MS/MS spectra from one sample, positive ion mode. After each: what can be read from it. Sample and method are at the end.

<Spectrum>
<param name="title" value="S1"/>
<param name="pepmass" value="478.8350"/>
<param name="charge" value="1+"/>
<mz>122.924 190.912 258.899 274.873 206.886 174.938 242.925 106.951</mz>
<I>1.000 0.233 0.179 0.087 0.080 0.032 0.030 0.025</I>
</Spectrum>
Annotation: Reads as inorganic or metal-containing ion. Estimated probability 0.80. Retention 1.8 min.

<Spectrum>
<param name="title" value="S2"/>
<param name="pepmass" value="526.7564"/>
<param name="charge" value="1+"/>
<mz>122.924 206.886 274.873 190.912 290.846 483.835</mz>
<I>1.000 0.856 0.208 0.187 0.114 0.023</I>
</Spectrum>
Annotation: Reads as inorganic or metal-containing ion. Estimated probability 0.80. Retention 1.8 min.

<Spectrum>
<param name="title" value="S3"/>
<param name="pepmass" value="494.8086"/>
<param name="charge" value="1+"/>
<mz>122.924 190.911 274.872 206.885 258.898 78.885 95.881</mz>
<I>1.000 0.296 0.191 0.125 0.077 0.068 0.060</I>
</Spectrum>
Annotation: Reads as inorganic or metal-containing ion. Estimated probability 0.80. Retention 1.8 min.

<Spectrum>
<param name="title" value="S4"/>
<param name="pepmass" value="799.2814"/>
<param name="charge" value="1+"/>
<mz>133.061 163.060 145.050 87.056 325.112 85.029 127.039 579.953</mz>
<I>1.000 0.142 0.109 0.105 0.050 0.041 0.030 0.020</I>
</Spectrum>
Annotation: Low-mass fragments fit 163.060 C6H11O5+, 145.050 C6H9O4+. No formula scored well. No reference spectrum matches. Retention 1.8 min.

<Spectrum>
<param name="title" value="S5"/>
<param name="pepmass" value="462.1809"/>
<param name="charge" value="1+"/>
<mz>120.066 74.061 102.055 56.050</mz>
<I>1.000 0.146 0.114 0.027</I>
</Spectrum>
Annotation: Low-mass fragments fit 120.066 C4H10NO3+, 102.055 C4H8NO2+. Candidate ion formulas, none certain: C16H32NO14+ 0.71. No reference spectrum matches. Retention 1.9 min.

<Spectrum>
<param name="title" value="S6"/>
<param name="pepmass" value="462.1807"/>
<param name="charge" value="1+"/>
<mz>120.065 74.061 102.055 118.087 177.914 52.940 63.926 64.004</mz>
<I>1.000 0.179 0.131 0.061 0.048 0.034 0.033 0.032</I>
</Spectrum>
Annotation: Low-mass fragments fit 120.065 C4H10NO3+, 102.055 C4H8NO2+. Candidate ion formulas, none certain: C16H32NO14+ 0.55. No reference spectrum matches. Retention 1.9 min.

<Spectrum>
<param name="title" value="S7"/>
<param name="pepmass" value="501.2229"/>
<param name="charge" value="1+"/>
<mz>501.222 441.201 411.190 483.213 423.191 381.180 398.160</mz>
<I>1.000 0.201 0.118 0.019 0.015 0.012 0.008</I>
<annotation>"C26H33N2O8+ precursor" "C24H29N2O6+" "C23H27N2O5+" "C26H31N2O7+" "C24H27N2O5+" "C22H25N2O4+" "C22H24NO6+"</annotation>
</Spectrum>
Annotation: Likely formula C26H32N2O8 ([M+H]+, ion C26H33N2O8+). Estimated probability 0.76. Retention 1.9 min.

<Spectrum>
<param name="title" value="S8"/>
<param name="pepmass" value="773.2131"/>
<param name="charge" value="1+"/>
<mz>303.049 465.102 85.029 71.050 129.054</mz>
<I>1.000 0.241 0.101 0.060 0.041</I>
<annotation>"C15H11O7+" "C21H21O12+" "C4H5O2+" "C4H7O+" "C6H9O3+"</annotation>
</Spectrum>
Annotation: Likely formula C33H40O21 ([M+H]+, ion C33H41O21+). Class: Flavonoids. Estimated probability 1.00. Retention 1.9 min.
Possible structures for C33H40O21 [M+H]+ (probability): 0.08 CC1OC(OC2C(Oc3c(-c4ccc(O)c(O)c4)oc4cc(OC5OC(CO)C(O)C(O)C5O)cc(O)c4c3=O)OC(CO)C(O)C2O)C(O)C(O)C1O; 0.04 CC1OC(OCC2OC(Oc3c(-c4ccc(O)cc4)oc4cc(O)c(OC5OC(CO)C(O)C(O)C5O)c(O)c4c3=O)C(O)C(O)C2O)C(O)C(O)C1O; 0.03 CC1OC(OCC2OC(Oc3cc(O)c4c(=O)c(OC5OC(CO)C(O)C(O)C5O)c(-c5ccc(O)c(O)c5)oc4c3)C(O)C(O)C2O)C(O)C(O)C1O; 0.85 not listed

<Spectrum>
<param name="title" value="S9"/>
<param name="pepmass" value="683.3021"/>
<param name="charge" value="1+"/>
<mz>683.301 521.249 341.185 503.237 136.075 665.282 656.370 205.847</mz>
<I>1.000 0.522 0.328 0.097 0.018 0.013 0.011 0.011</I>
<annotation>"C32H47N2O14+ precursor" "C26H37N2O9+" "C20H25N2O3+" "C26H35N2O8+" "" "" "" ""</annotation>
</Spectrum>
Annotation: Ion formula probably C32H47N2O14+. This ion alone may not settle the call. Estimated probability 0.55. Retention 1.9 min.

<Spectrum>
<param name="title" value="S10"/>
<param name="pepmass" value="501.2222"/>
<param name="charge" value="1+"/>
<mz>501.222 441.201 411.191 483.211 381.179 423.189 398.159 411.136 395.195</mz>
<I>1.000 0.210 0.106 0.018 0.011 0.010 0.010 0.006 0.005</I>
<annotation>"C26H33N2O8+ precursor" "C24H29N2O6+" "C23H27N2O5+" "C26H31N2O7+" "" "" "C22H24NO6+" "" ""</annotation>
</Spectrum>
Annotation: Likely formula C26H32N2O8 ([M+H]+, ion C26H33N2O8+). Estimated probability 0.76. Retention 2.0 min.

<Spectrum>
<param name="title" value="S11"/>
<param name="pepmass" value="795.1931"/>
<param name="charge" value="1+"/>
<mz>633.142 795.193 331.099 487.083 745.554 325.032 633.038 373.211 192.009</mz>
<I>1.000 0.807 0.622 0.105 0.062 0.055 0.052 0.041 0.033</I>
<annotation>"C27H30NaO16+" "C33H40NaO21+ precursor" "C12H20NaO9+" "C21H20NaO12+" "" "C15H10NaO7+" "" "" ""</annotation>
</Spectrum>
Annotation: Likely formula C33H40O21 ([M+Na]+, ion C33H40NaO21+). Class: Flavonoids. Estimated probability 0.99. Retention 2.0 min.
Possible structures for C33H40O21 [M+Na]+ (probability): 0.15 quercetin 3-rutinoside-7-galactoside, CC1OC(OCC2OC(Oc3c(-c4ccc(O)c(O)c4)oc4cc(OC5OC(CO)C(O)C(O)C5O)cc(O)c4c3=O)C(O)C(O)C2O)C(O)C(O)C1O; 0.06 CC1OC(Oc2cc(O)c3c(=O)c(OC4OC(CO)C(O)C(O)C4O)c(-c4ccc(O)c(O)c4)oc3c2)C(O)C(O)C1OC1OC(CO)C(O)C(O)C1O; 0.79 not listed

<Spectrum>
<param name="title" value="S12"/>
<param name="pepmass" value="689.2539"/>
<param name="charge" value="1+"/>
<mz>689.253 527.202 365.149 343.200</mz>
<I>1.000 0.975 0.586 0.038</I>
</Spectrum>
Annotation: Mass differences fit C6H10O5 to 527.202, C12H20O10 to 365.149. No formula scored well. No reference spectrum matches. Retention 2.0 min.

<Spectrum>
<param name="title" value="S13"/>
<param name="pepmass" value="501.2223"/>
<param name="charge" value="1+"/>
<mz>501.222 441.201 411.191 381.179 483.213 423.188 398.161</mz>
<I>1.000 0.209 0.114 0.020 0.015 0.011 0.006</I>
<annotation>"C26H33N2O8+ precursor" "C24H29N2O6+" "C23H27N2O5+" "" "" "" ""</annotation>
</Spectrum>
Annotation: Likely formula C26H32N2O8 ([M+H]+, ion C26H33N2O8+). Estimated probability 0.76. Retention 2.0 min.

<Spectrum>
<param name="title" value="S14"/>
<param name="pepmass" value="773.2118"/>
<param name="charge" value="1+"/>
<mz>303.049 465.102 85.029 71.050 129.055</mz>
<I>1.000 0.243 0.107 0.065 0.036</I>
<annotation>"C15H11O7+" "C21H21O12+" "C4H5O2+" "C4H7O+" ""</annotation>
</Spectrum>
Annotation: Likely formula C33H40O21 ([M+H]+, ion C33H41O21+). Class: Flavonoids. Estimated probability 1.00. Retention 2.0 min.
Possible structures for C33H40O21 [M+H]+ (probability): 0.08 CC1OC(OC2C(Oc3c(-c4ccc(O)c(O)c4)oc4cc(OC5OC(CO)C(O)C(O)C5O)cc(O)c4c3=O)OC(CO)C(O)C2O)C(O)C(O)C1O; 0.04 CC1OC(OCC2OC(Oc3c(-c4ccc(O)cc4)oc4cc(O)c(OC5OC(CO)C(O)C(O)C5O)c(O)c4c3=O)C(O)C(O)C2O)C(O)C(O)C1O; 0.03 CC1OC(OCC2OC(Oc3cc(O)c4c(=O)c(OC5OC(CO)C(O)C(O)C5O)c(-c5ccc(O)c(O)c5)oc4c3)C(O)C(O)C2O)C(O)C(O)C1O; 0.85 not listed

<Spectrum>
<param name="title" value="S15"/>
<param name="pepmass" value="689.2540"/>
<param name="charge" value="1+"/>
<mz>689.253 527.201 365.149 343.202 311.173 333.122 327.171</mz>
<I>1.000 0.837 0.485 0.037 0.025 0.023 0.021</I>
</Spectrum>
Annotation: Mass differences fit C6H10O5 to 527.201, C12H20O10 to 365.149. No formula scored well. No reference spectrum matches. Retention 2.0 min.

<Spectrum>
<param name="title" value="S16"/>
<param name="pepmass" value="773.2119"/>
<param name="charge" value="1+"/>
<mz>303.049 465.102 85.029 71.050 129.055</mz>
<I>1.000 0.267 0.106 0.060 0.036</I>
<annotation>"C15H11O7+" "C21H21O12+" "C4H5O2+" "C4H7O+" ""</annotation>
</Spectrum>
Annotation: Likely formula C33H40O21 ([M+H]+, ion C33H41O21+). Estimated probability 1.00. Retention 2.0 min.
Possible structures for C33H40O21 [M+H]+ (probability): 0.08 CC1OC(OC2C(Oc3c(-c4ccc(O)c(O)c4)oc4cc(OC5OC(CO)C(O)C(O)C5O)cc(O)c4c3=O)OC(CO)C(O)C2O)C(O)C(O)C1O; 0.04 CC1OC(OCC2OC(Oc3c(-c4ccc(O)cc4)oc4cc(O)c(OC5OC(CO)C(O)C(O)C5O)c(O)c4c3=O)C(O)C(O)C2O)C(O)C(O)C1O; 0.03 CC1OC(OCC2OC(Oc3cc(O)c4c(=O)c(OC5OC(CO)C(O)C(O)C5O)c(-c5ccc(O)c(O)c5)oc4c3)C(O)C(O)C2O)C(O)C(O)C1O; 0.85 not listed

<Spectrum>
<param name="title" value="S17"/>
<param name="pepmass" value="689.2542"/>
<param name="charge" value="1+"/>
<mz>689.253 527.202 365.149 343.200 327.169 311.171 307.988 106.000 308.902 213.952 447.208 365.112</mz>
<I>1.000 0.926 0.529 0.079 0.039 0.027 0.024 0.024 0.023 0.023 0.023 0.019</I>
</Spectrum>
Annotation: Mass differences fit C6H10O5 to 527.202, C12H20O10 to 365.149. No formula scored well. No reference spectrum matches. Retention 2.0 min.

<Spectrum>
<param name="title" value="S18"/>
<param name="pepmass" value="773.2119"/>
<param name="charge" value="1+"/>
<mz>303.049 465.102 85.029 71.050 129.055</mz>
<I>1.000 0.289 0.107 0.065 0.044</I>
<annotation>"C15H11O7+" "C21H21O12+" "C4H5O2+" "C4H7O+" "C6H9O3+"</annotation>
</Spectrum>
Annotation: Likely formula C33H40O21 ([M+H]+, ion C33H41O21+). Class: Flavonoids. Estimated probability 1.00. Retention 2.0 min.
Possible structures for C33H40O21 [M+H]+ (probability): 0.08 CC1OC(OC2C(Oc3c(-c4ccc(O)c(O)c4)oc4cc(OC5OC(CO)C(O)C(O)C5O)cc(O)c4c3=O)OC(CO)C(O)C2O)C(O)C(O)C1O; 0.04 CC1OC(OCC2OC(Oc3c(-c4ccc(O)cc4)oc4cc(O)c(OC5OC(CO)C(O)C(O)C5O)c(O)c4c3=O)C(O)C(O)C2O)C(O)C(O)C1O; 0.03 CC1OC(OCC2OC(Oc3cc(O)c4c(=O)c(OC5OC(CO)C(O)C(O)C5O)c(-c5ccc(O)c(O)c5)oc4c3)C(O)C(O)C2O)C(O)C(O)C1O; 0.85 not listed

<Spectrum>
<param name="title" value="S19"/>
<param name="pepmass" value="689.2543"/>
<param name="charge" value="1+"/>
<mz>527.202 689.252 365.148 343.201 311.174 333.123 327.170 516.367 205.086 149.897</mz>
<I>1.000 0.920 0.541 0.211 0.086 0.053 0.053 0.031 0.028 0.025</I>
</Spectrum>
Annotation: Mass differences fit C6H10O5 to 527.202, C12H20O10 to 365.148. Candidate ion formulas, none certain: C33H41N2O14+ 0.35. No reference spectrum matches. Retention 2.0 min.

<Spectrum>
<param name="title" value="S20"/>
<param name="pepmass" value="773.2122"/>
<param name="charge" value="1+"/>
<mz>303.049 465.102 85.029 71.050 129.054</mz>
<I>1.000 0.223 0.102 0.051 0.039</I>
<annotation>"C15H11O7+" "C21H21O12+" "C4H5O2+" "C4H7O+" ""</annotation>
</Spectrum>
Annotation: Likely formula C33H40O21 ([M+H]+, ion C33H41O21+). Estimated probability 1.00. Retention 2.1 min.
Possible structures for C33H40O21 [M+H]+ (probability): 0.08 CC1OC(OC2C(Oc3c(-c4ccc(O)c(O)c4)oc4cc(OC5OC(CO)C(O)C(O)C5O)cc(O)c4c3=O)OC(CO)C(O)C2O)C(O)C(O)C1O; 0.04 CC1OC(OCC2OC(Oc3c(-c4ccc(O)cc4)oc4cc(O)c(OC5OC(CO)C(O)C(O)C5O)c(O)c4c3=O)C(O)C(O)C2O)C(O)C(O)C1O; 0.03 CC1OC(OCC2OC(Oc3cc(O)c4c(=O)c(OC5OC(CO)C(O)C(O)C5O)c(-c5ccc(O)c(O)c5)oc4c3)C(O)C(O)C2O)C(O)C(O)C1O; 0.85 not listed

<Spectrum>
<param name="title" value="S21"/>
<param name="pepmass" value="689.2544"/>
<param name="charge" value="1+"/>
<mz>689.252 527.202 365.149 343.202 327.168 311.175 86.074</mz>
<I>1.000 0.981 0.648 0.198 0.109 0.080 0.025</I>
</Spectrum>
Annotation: Mass differences fit C6H10O5 to 527.202, C12H20O10 to 365.149. No formula scored well. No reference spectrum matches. Retention 2.1 min.

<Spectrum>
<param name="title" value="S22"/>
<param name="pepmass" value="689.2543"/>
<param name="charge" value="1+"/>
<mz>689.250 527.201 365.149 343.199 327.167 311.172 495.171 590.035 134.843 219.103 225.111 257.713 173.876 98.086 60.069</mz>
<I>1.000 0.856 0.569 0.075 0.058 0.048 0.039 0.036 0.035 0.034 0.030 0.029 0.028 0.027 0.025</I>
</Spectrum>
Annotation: Mass differences fit C6H10O5 to 527.201, C12H20O10 to 365.149. Candidate ion formulas, none certain: C33H41N2O14+ 0.16. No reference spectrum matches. Retention 2.1 min.

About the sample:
Source: Hedera canariensis
MS platform: Orbitrap Fusion
Setting: botanical garden, adult live plants
Material: stem
Dataset: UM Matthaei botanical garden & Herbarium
Tags: Plant peptides
Accession: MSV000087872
